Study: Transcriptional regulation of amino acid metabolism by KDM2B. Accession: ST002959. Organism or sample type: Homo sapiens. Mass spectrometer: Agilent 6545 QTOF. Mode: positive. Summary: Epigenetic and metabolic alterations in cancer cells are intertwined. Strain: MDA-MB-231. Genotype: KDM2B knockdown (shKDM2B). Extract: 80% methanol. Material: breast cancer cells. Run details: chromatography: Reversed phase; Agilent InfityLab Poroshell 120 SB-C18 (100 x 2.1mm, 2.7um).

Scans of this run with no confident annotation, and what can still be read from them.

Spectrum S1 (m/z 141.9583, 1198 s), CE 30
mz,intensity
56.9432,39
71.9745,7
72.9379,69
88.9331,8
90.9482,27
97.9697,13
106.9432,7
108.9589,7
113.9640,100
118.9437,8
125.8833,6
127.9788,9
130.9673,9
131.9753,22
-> Likely inorganic or metal-containing ion.

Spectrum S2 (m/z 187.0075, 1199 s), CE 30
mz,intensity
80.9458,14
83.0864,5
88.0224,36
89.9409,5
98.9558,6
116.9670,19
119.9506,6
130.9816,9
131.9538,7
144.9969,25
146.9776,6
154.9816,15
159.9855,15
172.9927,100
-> Precursor loses CH4O to 154.9816, C2H2O to 144.9969.

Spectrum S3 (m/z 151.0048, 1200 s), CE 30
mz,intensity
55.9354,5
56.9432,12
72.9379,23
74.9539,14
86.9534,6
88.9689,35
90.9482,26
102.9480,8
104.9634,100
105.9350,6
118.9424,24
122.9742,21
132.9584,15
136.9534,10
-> Likely inorganic or metal-containing ion.

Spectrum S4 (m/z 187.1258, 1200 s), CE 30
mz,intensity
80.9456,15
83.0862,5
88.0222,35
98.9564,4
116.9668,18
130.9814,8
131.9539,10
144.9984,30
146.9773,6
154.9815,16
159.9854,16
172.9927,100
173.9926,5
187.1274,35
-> C9H19N2S+; most likely C9H18N2S as [M+H]+. No structure assigned. Much of the strong signal is not assigned to this ion. The spectrum may be mixed.

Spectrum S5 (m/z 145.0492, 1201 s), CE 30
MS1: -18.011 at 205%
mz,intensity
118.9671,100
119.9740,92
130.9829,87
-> Tentative composition C6H9O4+. May be an in-source fragment. Much of the strong signal is not assigned to this ion.

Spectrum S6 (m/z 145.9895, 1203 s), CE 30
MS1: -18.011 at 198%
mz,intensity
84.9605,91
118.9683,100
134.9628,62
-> Likely inorganic or metal-containing ion. A better scan would help confirm this.

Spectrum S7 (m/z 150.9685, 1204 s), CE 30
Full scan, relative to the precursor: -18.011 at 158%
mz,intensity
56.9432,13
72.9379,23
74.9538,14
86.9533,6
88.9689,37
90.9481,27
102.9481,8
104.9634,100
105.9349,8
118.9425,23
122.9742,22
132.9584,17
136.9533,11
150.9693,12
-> Likely inorganic or metal-containing ion.

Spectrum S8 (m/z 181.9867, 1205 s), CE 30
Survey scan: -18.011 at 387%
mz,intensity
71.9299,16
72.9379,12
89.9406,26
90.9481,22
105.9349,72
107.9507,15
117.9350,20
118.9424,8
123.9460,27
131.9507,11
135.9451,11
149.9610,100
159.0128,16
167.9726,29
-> Likely inorganic or metal-containing ion.

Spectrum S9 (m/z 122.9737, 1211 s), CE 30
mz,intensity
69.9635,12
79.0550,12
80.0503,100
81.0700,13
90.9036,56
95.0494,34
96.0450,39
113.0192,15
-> Unassigned.

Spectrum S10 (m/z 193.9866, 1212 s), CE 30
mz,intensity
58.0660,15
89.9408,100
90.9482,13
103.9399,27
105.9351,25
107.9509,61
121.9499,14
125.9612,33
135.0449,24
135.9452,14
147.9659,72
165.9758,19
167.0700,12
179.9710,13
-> Likely inorganic or metal-containing ion.

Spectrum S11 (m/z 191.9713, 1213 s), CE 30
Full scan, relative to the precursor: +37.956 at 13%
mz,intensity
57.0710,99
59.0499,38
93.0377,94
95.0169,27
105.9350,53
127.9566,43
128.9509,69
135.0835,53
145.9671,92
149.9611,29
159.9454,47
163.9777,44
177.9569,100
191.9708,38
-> Likely inorganic or metal-containing ion.

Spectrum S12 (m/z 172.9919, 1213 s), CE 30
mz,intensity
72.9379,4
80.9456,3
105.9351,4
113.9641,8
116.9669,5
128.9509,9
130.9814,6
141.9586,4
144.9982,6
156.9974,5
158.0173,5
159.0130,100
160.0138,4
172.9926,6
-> Likely inorganic or metal-containing ion.

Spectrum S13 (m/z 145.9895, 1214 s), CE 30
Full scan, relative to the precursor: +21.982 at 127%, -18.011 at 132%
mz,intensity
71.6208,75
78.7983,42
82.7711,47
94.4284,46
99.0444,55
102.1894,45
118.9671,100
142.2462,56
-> Likely inorganic or metal-containing ion. A better scan would help confirm this.

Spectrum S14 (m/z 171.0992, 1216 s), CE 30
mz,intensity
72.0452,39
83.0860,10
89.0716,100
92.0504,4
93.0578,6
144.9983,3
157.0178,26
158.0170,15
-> Ion formula C12H12N+; adduct and structure open. What was isolated is the M+1 isotope of that ion.

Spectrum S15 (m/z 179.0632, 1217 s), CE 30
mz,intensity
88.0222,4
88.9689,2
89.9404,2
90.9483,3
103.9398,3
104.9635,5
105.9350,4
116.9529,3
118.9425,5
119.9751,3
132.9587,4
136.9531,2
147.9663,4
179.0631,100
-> Likely inorganic or metal-containing ion.

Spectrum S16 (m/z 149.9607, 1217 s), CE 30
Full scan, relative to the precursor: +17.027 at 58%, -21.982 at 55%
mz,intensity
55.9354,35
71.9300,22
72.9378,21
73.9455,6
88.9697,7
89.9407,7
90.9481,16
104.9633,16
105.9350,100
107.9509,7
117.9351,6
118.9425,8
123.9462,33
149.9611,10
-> Likely inorganic or metal-containing ion.

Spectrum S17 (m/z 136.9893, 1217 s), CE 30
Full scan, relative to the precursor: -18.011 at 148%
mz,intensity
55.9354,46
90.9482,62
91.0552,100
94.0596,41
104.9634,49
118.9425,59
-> Likely inorganic or metal-containing ion.

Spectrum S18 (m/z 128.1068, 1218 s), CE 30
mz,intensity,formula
55.0548,45,C4H7+ (loss of C3H7NO)
72.9379,37,
82.0657,65,C5H8N+ (loss of C2H6O)
83.0862,100,C6H11+ (loss of CH3NO)
103.9288,30,
-> C7H14NO+; most likely C7H13NO as [M+H]+. No structure assigned.
Chance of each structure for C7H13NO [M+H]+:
- 0.36 N-Cyclohexylformamide, O=CNC1CCCCC1
- 0.04 Cyclohexanecarboxamide, NC(=O)C1CCCCC1
- 0.60 something else

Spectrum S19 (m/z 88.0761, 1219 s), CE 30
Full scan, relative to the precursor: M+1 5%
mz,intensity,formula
56.0503,2,C3H6N+ (loss of CH4O)
70.0657,25,C4H8N+ (loss of H2O)
72.9988,4,
88.0763,100,precursor
-> Ion formula C4H10NO+; adduct and structure open.
Chance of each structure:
- 0.28 Diethanolamine, OCCNCCO as [M+H-H2O]+
- 0.05 1,2-dimethylaziridin-2-ol, CN1CC1(C)O as [M+H]+
- 0.04 2-(1-Aziridinyl)ethanol, OCCN1CC1 as [M+H]+
- 0.63 something else

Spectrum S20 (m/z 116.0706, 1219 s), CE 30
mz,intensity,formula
56.0503,18,C3H6N+ (loss of C2H4O2)
63.0231,4,C5H3+ (loss of 2 H2O + NH3)
69.0707,5,
70.0657,92,C4H8N+ (loss of CH2O2)
71.0499,10,C4H7O+ (loss of CH3NO)
72.0452,48,C3H6NO+ (loss of C2H4O)
84.0453,37,C4H6NO+ (loss of CH4O)
84.9605,67,
88.0762,100,C4H10NO+ (loss of CO)
90.8791,4,
99.0444,5,C5H7O2+ (loss of NH3)
116.0710,69,precursor
-> C5H10NO2+; most likely C5H9NO2 as [M+H]+. No structure assigned.

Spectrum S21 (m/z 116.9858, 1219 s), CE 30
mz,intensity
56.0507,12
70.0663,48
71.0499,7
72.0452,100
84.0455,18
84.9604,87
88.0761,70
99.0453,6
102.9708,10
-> Precursor loses CH4O to 84.9604.

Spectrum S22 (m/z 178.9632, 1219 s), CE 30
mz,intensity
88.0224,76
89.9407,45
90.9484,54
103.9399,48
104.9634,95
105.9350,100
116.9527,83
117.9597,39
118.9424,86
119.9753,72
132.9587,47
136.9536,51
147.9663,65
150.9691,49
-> Likely inorganic or metal-containing ion.

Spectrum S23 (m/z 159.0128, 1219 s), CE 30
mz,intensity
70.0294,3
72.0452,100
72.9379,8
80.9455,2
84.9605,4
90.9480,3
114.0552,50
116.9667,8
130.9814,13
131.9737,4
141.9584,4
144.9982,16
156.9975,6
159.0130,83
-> Likely inorganic or metal-containing ion. A better scan would help confirm this.

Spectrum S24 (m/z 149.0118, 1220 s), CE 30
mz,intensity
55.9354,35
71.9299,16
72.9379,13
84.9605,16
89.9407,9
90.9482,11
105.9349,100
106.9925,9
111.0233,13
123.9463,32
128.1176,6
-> Likely inorganic or metal-containing ion.

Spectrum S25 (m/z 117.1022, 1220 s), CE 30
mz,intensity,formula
55.0552,6,C4H7+ (loss of CH6N2O)
56.0503,11,C3H6N+ (loss of C2H7NO)
70.0657,38,C4H8N+ (loss of CH5NO)
71.0693,9,
72.0452,100,C3H6NO+ (loss of C2H7N)
78.0644,5,
84.0455,14,
84.9605,100,
88.0763,44,C4H10NO+ (loss of CH3N)
102.9708,11,
-> C5H13N2O+; most likely C5H12N2O as [M+H]+. No structure assigned. The spectrum may be mixed.
Chance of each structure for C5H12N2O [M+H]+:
- 0.56 Tetramethylurea, CN(C)C(=O)N(C)C
- 0.44 something else

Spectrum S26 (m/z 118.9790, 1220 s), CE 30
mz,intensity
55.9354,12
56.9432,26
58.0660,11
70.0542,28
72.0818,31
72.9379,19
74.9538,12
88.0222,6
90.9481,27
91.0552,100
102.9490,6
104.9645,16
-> Likely inorganic or metal-containing ion. A better scan would help confirm this.

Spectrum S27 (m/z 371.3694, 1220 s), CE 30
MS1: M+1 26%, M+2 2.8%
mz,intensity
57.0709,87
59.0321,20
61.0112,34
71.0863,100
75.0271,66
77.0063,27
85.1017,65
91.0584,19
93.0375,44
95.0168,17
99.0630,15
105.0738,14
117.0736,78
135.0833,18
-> By mass alone: 85.1017 C6H13+, 71.0863 C5H11+.

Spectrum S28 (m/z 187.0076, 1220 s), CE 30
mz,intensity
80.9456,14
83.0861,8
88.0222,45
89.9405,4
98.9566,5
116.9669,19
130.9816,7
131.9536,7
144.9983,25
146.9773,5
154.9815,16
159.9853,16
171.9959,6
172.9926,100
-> Precursor loses CH4O to 154.9815, C2H2O to 144.9983.

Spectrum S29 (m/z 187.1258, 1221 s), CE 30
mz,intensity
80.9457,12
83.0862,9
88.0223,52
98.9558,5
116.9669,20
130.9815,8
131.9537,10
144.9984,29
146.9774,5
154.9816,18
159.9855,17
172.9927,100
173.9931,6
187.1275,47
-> C9H19N2S+; most likely C9H18N2S as [M+H]+. No structure assigned. Much of the strong signal is not assigned to this ion. The spectrum may be mixed.
